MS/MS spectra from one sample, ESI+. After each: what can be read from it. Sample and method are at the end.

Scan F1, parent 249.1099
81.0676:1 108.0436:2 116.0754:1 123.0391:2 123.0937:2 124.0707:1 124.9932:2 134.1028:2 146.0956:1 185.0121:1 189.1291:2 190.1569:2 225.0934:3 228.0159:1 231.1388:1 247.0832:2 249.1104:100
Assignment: Ion formula probably C12H18NaO4+. This scan alone may not settle the call. Retention 3.5 min.

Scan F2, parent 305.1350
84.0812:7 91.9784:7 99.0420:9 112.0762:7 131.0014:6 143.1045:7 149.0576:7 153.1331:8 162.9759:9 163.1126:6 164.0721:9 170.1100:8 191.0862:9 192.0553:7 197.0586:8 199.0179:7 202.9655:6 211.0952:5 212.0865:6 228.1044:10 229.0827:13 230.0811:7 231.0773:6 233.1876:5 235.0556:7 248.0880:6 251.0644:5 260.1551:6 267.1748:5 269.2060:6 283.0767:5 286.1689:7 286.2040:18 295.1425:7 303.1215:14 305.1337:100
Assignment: By mass alone: 112.0762 C6H10NO+, 84.0812 C5H10N+. Retention 3.2 min.

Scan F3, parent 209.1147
81.0692:2[C6H9+] 83.0509:2 93.0707:3[C7H9+] 99.0443:8[C5H7O2+] 105.0315:5[C5H6NaO+] 116.9885:3 123.0776:3[C6H12NaO+ (C4H6O2 lost)] 125.0262:4 139.0736:4[C6H12NaO2+ (C4H6O lost)] 149.0576:18[C7H10NaO2+ (C3H8O lost)] 151.1122:2[C10H15O+ (H3NaO2 lost)] 153.0934:12 190.0833:4 191.0158:4 197.0206:4 203.0517:3 209.1145:100[C10H18NaO3+ (precursor)]
Assignment: C10H18NaO3+; most likely C10H18O3 as [M+Na]+. No structure assigned. Retention 3.4 min.
Structure candidates for C10H18O3 [M+Na]+, most likely first: Cyclobutyrol, CCC(C(=O)O)C1(O)CCCCC1: 32% | 2-propoxycyclohexane-1-carboxylic acid, CCCOC1CCCCC1C(=O)O: 6% | 2-Methylbutyl 3-hydroxy-2-methylidenebutanoate, C=C(C(=O)OCC(C)CC)C(C)O: 5% | something else: 57%

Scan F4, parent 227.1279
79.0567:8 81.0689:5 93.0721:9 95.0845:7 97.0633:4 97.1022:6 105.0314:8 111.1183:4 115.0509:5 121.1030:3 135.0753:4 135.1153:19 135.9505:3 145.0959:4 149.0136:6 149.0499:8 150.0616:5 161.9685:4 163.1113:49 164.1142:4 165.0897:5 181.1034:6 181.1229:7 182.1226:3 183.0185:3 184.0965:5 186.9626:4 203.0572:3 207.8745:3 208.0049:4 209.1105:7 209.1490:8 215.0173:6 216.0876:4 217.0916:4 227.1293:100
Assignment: Losses from the precursor: CH2O2 to 181.1229, CH2O2 + H2O to 163.1113, C5H8O4 to 95.0845, C6H10O4 to 81.0689. By mass alone: 163.1113 C11H15O+. Retention 3.5 min.

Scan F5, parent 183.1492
81.0350:7 95.0064:18 97.9692:7 98.9496:7 113.9630:6 117.9784:8 123.0465:9 123.0775:9 124.0410:6 134.9759:11 150.0622:7 152.9867:6 156.1069:5 156.1391:100[C9H18NO+ (HCN lost)] 157.1396:8 159.9676:17 161.1006:6 164.0718:9 164.1092:10 164.9833:7 165.0513:11 165.1269:9 177.9901:11 180.0203:6 183.1460:34
Assignment: C10H19N2O+; most likely C10H18N2O as [M+H]+. No structure assigned. This scan alone may not settle the call. Retention 3.1 min.

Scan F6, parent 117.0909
75.0457:12 76.0482:3 79.0512:1 83.0508:2 87.0445:8[C4H7O2+ (C2H6 lost)] 89.0603:31[C4H9O2+ (C2H4 lost)] 107.0695:2 117.0900:100[C6H13O2+ (precursor)]
Assignment: C6H13O2+; most likely C6H12O2 as [M+H]+. No structure assigned. This scan alone may not settle the call. Retention 3.3 min.
Structure candidates for C6H12O2 [M+H]+, most likely first: hexanoate, CCCCCC(=O)O: 25% | 2-Methylvaleric Acid, CCCC(C)C(=O)O: 9% | CCC(C)CC(=O)O: 6% | 2-ethylbutyric acid, CCC(CC)C(=O)O: 5% | 4-Methylvaleric acid, CC(C)CCC(=O)O: 5% | something else: 50%

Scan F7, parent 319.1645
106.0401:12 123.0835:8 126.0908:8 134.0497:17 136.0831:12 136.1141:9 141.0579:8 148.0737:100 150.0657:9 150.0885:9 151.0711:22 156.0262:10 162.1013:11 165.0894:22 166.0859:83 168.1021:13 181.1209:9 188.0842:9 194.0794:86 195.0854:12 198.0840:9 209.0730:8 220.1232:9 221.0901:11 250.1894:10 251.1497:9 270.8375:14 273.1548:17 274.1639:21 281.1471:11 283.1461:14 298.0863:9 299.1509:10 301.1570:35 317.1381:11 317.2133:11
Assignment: Ion formula probably C17H23N2O4+. Retention 3.3 min.

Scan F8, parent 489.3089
86.0921:6 116.0712:13[C5H10NO2+] 120.0802:39[C8H10N+] 121.0635:9 123.0655:9 150.0232:6 192.0807:7[C14H10N+] 194.0710:7[C12H8N3+] 201.1084:9 229.1528:51 230.1541:11 233.1627:50 234.1684:25 249.1106:12[C12H15N3O3+•] 261.1119:9[C15H17O4+] 261.1602:100[C15H21N2O2+] 262.1628:12 265.1458:6 269.1528:7[C18H21O2+] 301.0996:6 317.1432:7 317.2192:6 321.0537:7 343.1616:6 350.1194:6 362.6610:8 373.0905:6 374.2416:38 375.2532:19 414.1704:8 451.6971:6 465.1611:7 473.2496:12 486.2177:11 486.2704:8 489.3103:14[C26H41N4O5+ (precursor)]
Assignment: Ion formula probably C26H41N4O5+. This scan alone may not settle the call. Retention 3.5 min.

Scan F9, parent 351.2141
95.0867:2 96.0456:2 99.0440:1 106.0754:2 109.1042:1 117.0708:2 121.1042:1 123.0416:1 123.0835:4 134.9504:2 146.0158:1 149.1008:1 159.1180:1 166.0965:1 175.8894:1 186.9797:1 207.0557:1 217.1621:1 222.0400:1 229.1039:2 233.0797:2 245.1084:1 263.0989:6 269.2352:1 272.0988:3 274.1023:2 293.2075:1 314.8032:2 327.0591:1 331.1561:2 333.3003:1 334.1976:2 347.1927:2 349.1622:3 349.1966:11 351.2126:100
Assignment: Ion formula probably C18H32NaO5+. This scan alone may not settle the call. Retention 3.6 min.

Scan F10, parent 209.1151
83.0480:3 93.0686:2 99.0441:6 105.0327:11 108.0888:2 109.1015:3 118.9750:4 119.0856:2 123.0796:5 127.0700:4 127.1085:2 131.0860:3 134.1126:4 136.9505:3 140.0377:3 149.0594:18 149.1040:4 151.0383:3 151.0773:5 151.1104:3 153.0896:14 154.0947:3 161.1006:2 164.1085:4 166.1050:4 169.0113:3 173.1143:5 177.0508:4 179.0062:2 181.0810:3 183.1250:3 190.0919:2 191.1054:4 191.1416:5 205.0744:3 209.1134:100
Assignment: Ion formula probably C10H18NaO3+. This scan alone may not settle the call. Retention 3.4 min.

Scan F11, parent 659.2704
107.0490:16[C7H7O+] 108.9933:3 149.1029:5 153.0565:5 166.0864:3 181.0502:100[C9H9O4+] 182.0518:16 187.1121:5[C13H15O+] 199.0616:8 200.0706:3 203.0945:3 205.0435:7 241.0797:4 299.1651:9[C19H23O3+] 300.1714:6 317.1251:3 317.1800:4 325.1019:4 326.6837:4 337.1157:5 341.1701:4 343.1055:28 344.0747:3 344.1057:5 345.1336:4 347.1873:4 349.1587:6[C26H21O+] 480.2135:6 531.1437:5 536.2338:4 591.3179:4 609.1868:3 634.3240:4 643.2775:3 650.0874:3 655.2422:3
Assignment: C34H43O13+; most likely C34H42O13 as [M+H]+. No structure assigned. This scan alone may not settle the call. Retention 3.5 min.

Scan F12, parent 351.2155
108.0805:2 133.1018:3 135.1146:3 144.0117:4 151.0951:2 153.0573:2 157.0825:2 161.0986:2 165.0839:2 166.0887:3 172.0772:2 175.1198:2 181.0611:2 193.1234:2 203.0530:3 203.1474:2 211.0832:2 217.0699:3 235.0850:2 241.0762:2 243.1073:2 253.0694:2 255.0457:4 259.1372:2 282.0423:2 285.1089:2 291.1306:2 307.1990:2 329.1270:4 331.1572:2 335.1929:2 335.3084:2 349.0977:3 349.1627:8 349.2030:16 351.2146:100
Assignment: Ion formula probably C20H31O5+. This scan alone may not settle the call. Retention 3.6 min.

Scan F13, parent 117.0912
75.0272:2 75.0446:15[C3H7O2+ (C3H6 lost)] 76.9326:2 81.0754:4 83.0490:2[C5H7O+ (CH6O lost)] 87.0451:6 88.0465:2 89.0594:19[C4H9O2+ (C2H4 lost)] 94.9440:2 99.0852:4 101.0601:3[C5H9O2+ (CH4 lost)] 117.0912:100[C6H13O2+ (precursor)]
Assignment: C6H13O2+; most likely C6H12O2 as [M+H]+. No structure assigned. This scan alone may not settle the call. Retention 3.3 min.
Structure candidates for C6H12O2 [M+H]+, most likely first: hexanoate, CCCCCC(=O)O: 25% | 2-Methylvaleric Acid, CCCC(C)C(=O)O: 9% | CCC(C)CC(=O)O: 6% | 2-ethylbutyric acid, CCC(CC)C(=O)O: 5% | 4-Methylvaleric acid, CC(C)CCC(=O)O: 5% | something else: 50%

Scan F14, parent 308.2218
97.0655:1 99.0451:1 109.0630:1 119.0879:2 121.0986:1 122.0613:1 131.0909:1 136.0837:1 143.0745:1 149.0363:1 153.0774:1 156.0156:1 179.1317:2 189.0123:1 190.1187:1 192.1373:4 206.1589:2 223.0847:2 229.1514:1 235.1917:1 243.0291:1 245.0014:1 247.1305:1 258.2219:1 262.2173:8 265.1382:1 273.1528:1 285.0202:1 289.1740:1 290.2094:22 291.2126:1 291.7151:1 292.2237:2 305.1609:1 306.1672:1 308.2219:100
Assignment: C18H30NO3+; most likely C18H29NO3 as [M+H]+. No structure assigned. Retention 3.6 min.

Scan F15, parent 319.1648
84.0868:4 107.0388:4 107.0749:5 118.9405:5 124.0758:9[C7H10NO+] 125.0948:6 134.0603:10[C8H8NO+] 148.0766:42[C9H10NO+] 149.0548:4[C4H9N2O4+] 149.0781:23 166.0859:100[C9H12NO2+] 167.0880:13 176.0696:12[C10H10NO2+] 194.0808:61[C10H12NO3+] 195.0874:12 197.0723:5 203.0911:5 211.0723:5 231.1518:5 240.0479:4 243.1202:6 252.8774:6 259.1476:5 269.0752:4 273.1584:25[C16H21N2O2+ (CH2O2 lost)] 284.1018:7 291.1732:18 292.1368:4 292.1745:4 301.1526:51 302.1519:14 308.1479:4 308.1685:5 309.1488:4 317.1345:6 319.1682:48[C17H23N2O4+ (precursor)]
Assignment: C17H23N2O4+; most likely C17H22N2O4 as [M+H]+. No structure assigned. This scan alone may not settle the call. Retention 3.2 min.

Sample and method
Organism: Homo sapiens
Acquired on: maXis
Preparation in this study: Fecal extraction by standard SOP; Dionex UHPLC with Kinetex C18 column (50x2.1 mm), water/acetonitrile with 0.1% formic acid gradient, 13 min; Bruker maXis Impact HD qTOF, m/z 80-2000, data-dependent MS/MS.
Material: feces
Dataset: Danone fermentation study
